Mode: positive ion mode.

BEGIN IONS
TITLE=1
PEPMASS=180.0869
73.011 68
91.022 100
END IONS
Tentative composition C6H14NO5+. This scan alone may not settle the call. Much of the strong signal is not assigned to this ion. Retention time: 9.2 min. CE 20.

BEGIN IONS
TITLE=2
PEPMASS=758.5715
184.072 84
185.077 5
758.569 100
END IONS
Likely formula C42H80NO8P ([M+H]+, ion C42H81NO8P+). Class: Glycerophospholipids. Retention time: 9.2 min. CE 20.
Annotated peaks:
- 758.569: precursor
- 184.072: C5H15NO4P+

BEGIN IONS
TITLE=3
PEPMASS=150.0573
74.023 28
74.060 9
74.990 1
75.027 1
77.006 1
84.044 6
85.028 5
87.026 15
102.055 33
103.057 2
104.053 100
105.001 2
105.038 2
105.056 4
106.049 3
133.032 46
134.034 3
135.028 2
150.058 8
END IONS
[M+H]+ of C5H11NO2S, probably Methionine, CSCCC(N)C(=O)O. Class: Carboxylic acids and derivatives. Retention time: 9.3 min. CE 20.
Possible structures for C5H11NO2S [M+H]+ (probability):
- 85% Methionine, CSCCC(N)C(=O)O
- 15% none of these
Annotated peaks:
- 150.058: precursor
- 133.032: C5H9O2S+
- 104.053: C4H10NS+
- 102.055: C4H8NO2+
- 87.026: C4H7S+
- 85.028: C4H5O2+
- 84.044: C4H6NO+
- 74.060: C3H8NO+
- 74.023: C2H4NO2+

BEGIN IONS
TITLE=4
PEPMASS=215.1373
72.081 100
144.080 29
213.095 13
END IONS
Tentative composition C10H19N2O3+. This scan alone may not settle the call. Retention time: 9.3 min. CE 20.
Annotated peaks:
- 144.080: C10H10N+
- 72.081: C4H10N+

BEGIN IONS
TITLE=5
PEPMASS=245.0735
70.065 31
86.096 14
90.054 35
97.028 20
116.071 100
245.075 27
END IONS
[M+Na]+ of C7H14N2O6; best candidate, uncertain: NC(=O)NC1OC(CO)C(O)C(O)C1O. Class: Organooxygen compounds. This ion alone may not settle the call. Retention time: 9.4 min. CE 20.
Annotated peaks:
- 245.075: precursor
- 116.071: C5H10NO2+
- 97.028: C5H5O2+
- 90.054: C3H8NO2+
- 86.096: C5H12N+
- 70.065: C4H8N+

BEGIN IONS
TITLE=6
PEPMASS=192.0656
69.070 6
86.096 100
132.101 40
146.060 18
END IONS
The ion is C10H10NO3+. This ion alone may not settle the call. Much of the strong signal is not assigned to this ion. Retention time: 9.4 min. CE 20.

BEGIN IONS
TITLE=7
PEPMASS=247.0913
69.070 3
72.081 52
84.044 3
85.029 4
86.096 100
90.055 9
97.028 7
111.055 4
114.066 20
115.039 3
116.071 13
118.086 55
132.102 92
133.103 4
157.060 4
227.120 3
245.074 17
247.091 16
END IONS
[M+H]+ of C9H14N2O6; best candidate, uncertain: 5,6-Dihydrouridine, O=C1CCN(C2OC(CO)C(O)C2O)C(=O)N1. This scan alone may not settle the call. Retention time: 9.4 min. CE 20.
Possible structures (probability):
- 66% 5,6-Dihydrouridine, O=C1CCN(C2OC(CO)C(O)C2O)C(=O)N1 as [M+H]+
- 18% CC(NC(=O)NC1OC(CO)C(O)C1O)C(=O)O as [M+H-H2O]+
- 16% none of these
Annotated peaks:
- 247.091: precursor
- 132.102: C6H14NO2+
- 118.086: C5H12NO2+
- 116.071: C5H10NO2+
- 97.028: C5H5O2+
- 90.055: C3H8NO2+
- 86.096: C5H12N+
- 85.029: C4H5O2+
- 72.081: C4H10N+

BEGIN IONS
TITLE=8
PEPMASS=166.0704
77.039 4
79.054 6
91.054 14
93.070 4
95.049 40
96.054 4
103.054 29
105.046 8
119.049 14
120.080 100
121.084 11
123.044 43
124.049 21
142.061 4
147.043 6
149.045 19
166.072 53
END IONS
Tentative composition C6H8N5O+. This scan alone may not settle the call. The spectrum may be mixed. Retention time: 9.4 min. CE 20.

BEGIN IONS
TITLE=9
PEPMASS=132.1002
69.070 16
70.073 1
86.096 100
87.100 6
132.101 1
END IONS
Likely formula C6H13NO2 ([M+H]+, ion C6H14NO2+). Class: Carboxylic acids and derivatives. Retention time: 9.5 min. CE 20.
Possible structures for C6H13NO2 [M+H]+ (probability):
- 18% Isoleucine, CCC(C)C(N)C(=O)O
- 8% Leucine, CC(C)CC(N)C(=O)O
- 5% Norleucine, CCCCC(N)C(=O)O
- 69% none of these
Annotated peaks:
- 132.101: precursor
- 86.096: C5H12N+
- 69.070: C5H9+

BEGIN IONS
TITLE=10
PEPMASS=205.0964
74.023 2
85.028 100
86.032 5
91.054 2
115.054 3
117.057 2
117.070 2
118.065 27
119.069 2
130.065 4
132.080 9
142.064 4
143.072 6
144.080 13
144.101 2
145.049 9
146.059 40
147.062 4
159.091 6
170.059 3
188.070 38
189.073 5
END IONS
[M+H]+ of C11H12N2O2, probably Tryptophan, NC(Cc1c[nH]c2ccccc12)C(=O)O. Class: Indoles and derivatives. Retention time: 9.5 min. CE 20.
Possible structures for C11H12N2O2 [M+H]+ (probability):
- 82% Tryptophan, NC(Cc1c[nH]c2ccccc12)C(=O)O
- 18% none of these
Annotated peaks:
- 188.070: C11H10NO2+
- 159.091: C10H11N2+ tryptophan immonium
- 146.059: C9H8NO+
- 144.080: C10H10N+
- 132.080: C9H10N+ (piece *Cc1c[nH]c2ccccc12)
- 118.065: C8H8N+ (piece *c1c[nH]c2ccccc12)
- 85.028: C4H5O2+

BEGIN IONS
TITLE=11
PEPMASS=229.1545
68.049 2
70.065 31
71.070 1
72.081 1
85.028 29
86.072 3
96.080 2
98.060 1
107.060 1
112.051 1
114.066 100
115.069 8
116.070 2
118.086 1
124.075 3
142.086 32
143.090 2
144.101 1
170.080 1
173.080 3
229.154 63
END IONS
Tentative composition C11H21N2O3+. This spectrum alone may not be enough to confirm it. Retention time: 9.5 min. CE 20.
Possible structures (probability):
- 17% Tmap, CC(C(=O)N1CCCC1C(=O)[O-])[N+](C)(C)C as [M]+
- 3% C[N+](C)(C)CC(=O)N1CCCCC1C(=O)O as [M]+ (in silico)
- 80% none of these
Annotated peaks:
- 229.154: precursor
- 142.086: C7H12NO2+
- 85.028: C4H5O2+
- 70.065: C4H8N+

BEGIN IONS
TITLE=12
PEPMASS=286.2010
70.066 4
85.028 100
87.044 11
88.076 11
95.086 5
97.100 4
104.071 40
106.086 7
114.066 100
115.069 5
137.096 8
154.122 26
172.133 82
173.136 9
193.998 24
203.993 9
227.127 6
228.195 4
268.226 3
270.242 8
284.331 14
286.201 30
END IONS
Tentative composition C15H28NO4+. This spectrum alone may not be enough to confirm it. Retention time: 9.5 min. CE 20.
Annotated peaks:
- 286.201: precursor
- 228.195: C13H26NO2+
- 227.127: C12H19O4+
- 172.133: C9H18NO2+
- 154.122: C9H16NO+
- 137.096: C9H13O+
- 106.086: C4H12NO2+
- 104.071: C4H10NO2+
- 95.086: C7H11+
- 88.076: C4H10NO+
- 87.044: C4H7O2+
- 85.028: C4H5O2+

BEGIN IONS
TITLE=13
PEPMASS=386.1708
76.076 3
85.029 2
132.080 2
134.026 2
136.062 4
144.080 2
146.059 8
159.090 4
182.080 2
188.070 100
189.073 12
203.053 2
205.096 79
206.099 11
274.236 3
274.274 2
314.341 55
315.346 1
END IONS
[M+NH4]+ of C20H20N2O5, probably O=C(O)C(Cc1ccc(O)cc1)NC(Cc1c[nH]c2ccccc12)C(=O)O. Retention time: 9.6 min. CE 20.
Possible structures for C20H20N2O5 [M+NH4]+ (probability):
- 76% O=C(O)C(Cc1ccc(O)cc1)NC(Cc1c[nH]c2ccccc12)C(=O)O
- 24% none of these
Annotated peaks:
- 205.096: C11H13N2O2+ (piece *NC(Cc1c[nH]c2ccccc12)C(=O)O)
- 188.070: C11H10NO2+ (piece *C(Cc1c[nH]c2ccccc12)C(=O)O)
- 146.059: C9H8NO+
- 136.062: C4H10NO4+

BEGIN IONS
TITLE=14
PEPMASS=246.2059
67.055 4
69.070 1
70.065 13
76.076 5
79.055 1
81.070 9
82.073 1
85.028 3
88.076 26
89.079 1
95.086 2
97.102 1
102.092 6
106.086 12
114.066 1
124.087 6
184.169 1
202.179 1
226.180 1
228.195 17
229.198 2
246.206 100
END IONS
Likely formula C13H27NO3 ([M+H]+, ion C13H28NO3+). Retention time: 9.6 min. CE 20.
Annotated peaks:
- 246.206: precursor
- 228.195: C13H26NO2+
- 202.179: C11H24NO2+
- 184.169: C11H22NO+
- 106.086: C4H12NO2+
- 102.092: C5H12NO+
- 95.086: C7H11+
- 88.076: C4H10NO+
- 85.028: C4H5O2+
- 81.070: C6H9+
- 79.055: C6H7+
- 76.076: C3H10NO+
- 70.065: C4H8N+
- 69.070: C5H9+
- 67.055: C5H7+

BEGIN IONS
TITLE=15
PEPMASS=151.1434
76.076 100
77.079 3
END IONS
The ion is C6H19N2O2+. Retention time: 9.6 min. CE 20.
Annotated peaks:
- 76.076: C3H10NO+

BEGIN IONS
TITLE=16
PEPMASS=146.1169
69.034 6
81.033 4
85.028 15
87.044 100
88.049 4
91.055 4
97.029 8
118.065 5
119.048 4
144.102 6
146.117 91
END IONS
[M]+ of C7H16NO2; best candidate, uncertain: Acetylcholine, CC(=O)OCC[N+](C)(C)C. Retention time: 9.6 min. CE 20.
Possible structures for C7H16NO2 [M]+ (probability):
- 68% Acetylcholine, CC(=O)OCC[N+](C)(C)C
- 8% Deoxycarnitine, C[N+](C)(C)CCCC(=O)O
- 5% 2-formyloxypropyl(trimethyl)azanium, CC(C[N+](C)(C)C)OC=O
- 3% 3-formyloxypropyl(trimethyl)azanium, C[N+](C)(C)CCCOC=O
- 16% none of these
Annotated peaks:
- 146.117: precursor
- 87.044: C4H7O2+
- 69.034: C4H5O+

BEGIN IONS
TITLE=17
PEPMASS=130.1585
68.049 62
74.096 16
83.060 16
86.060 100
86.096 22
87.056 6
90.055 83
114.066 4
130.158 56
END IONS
Tentative composition C8H20N+. Much of the strong signal is not assigned to this ion. Retention time: 9.6 min. CE 20.

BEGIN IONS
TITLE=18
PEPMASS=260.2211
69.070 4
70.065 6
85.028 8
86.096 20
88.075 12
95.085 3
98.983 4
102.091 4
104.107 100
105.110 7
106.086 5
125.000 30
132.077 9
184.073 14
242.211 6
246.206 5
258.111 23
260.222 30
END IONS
Tentative composition C14H30NO3+. This spectrum alone may not be enough to confirm it. Retention time: 9.6 min. CE 20.
Possible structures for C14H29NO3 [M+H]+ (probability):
- 41% N,N-bis(2-hydroxyethyl)decanamide, CCCCCCCCCC(=O)N(CCO)CCO
- 59% none of these
Annotated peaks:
- 260.222: precursor
- 246.206: C13H28NO3+
- 242.211: C14H28NO2+
- 106.086: C4H12NO2+
- 104.107: C5H14NO+
- 102.091: C5H12NO+
- 88.075: C4H10NO+
- 86.096: C5H12N+
- 85.028: C4H5O2+
- 70.065: C4H8N+
- 69.070: C5H9+

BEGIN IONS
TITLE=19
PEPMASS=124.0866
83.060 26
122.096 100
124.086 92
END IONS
Tentative composition C6H10N3+. Retention time: 9.6 min. CE 20.

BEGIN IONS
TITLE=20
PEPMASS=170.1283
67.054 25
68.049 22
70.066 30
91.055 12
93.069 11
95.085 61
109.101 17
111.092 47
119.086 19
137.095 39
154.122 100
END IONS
Likely formula C8H15N3O ([M+H]+, ion C8H16N3O+). This scan alone may not settle the call. Retention time: 9.6 min. CE 20.
Annotated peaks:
- 111.092: C6H11N2+
- 95.085: C7H11+
- 93.069: C7H9+
- 91.055: C7H7+
- 70.066: C4H8N+
- 68.049: C4H6N+
- 67.054: C5H7+

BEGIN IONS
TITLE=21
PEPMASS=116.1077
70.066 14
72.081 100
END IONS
The ion is C6H14NO+. Retention time: 9.6 min. CE 20.
Annotated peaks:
- 72.081: C4H10N+
- 70.066: C4H8N+

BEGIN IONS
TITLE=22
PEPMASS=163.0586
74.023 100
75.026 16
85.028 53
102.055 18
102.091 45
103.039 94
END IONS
Tentative composition C6H11O5+. This ion alone may not settle the call. Retention time: 9.8 min. CE 20.

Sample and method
Sample origin: Homo sapiens
Acquired on: Bruker Impact II QqTOF
Study design: Serum metabolomics of adults with NAFLD-related cirrhosis, grouped as compensated or decompensated at baseline. The study asks whether serum metabolic signatures support gut microbial signatures of hepatic decompensation.
Sample: material: serum; method: HILIC; SeQuant ZIC-pHILIC Column; Bruker Impact II QqTOF; clinical group: decompensated NAFLD-related cirrhosis; chromatography: HILIC; SeQuant ZIC-pHILIC Column
Data set: Cirrhosis-related metabolomics study
